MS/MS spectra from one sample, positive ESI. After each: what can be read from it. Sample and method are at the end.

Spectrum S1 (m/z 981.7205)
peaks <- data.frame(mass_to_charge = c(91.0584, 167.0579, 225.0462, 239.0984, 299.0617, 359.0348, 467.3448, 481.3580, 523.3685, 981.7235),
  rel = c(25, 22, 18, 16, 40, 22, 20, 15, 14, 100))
Formula: undetermined. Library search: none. RT = 6.9 min

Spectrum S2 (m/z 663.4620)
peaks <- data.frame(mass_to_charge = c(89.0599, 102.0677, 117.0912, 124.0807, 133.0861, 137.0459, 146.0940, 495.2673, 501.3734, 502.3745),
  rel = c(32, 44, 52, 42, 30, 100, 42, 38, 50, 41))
By mass alone: 117.0912 C6H13O2+, 89.0599 C4H9O2+. Possible markers: 89.0599 (polyethylene glycol unit). Formula: undetermined. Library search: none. RT = 6.9 min

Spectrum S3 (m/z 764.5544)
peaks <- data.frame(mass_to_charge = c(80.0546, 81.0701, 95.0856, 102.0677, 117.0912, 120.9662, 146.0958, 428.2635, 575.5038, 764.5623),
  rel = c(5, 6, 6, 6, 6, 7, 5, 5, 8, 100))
By mass alone: 146.0958 C10H12N+, 95.0856 C7H11+, 81.0701 C6H9+. Formula: undetermined. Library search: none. RT = 7.0 min

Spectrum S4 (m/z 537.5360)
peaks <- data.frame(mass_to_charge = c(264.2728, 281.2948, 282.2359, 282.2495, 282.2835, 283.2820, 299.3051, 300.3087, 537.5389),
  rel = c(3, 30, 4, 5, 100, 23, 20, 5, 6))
The ion is C34H69N2O2+. A better scan would help confirm this. Some main peaks are unassigned, so the spectrum may be mixed. RT = 7.0 min

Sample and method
Species: Zea mays with Bacillus subtilis
MS platform: Q-Exactive
Preparation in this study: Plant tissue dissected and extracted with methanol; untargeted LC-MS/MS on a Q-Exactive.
Treatment: Bacillus subtilis inoculation
Extract: methanol
Material: corn plant tissue
Data set: Corn-Bacillus Interaction V
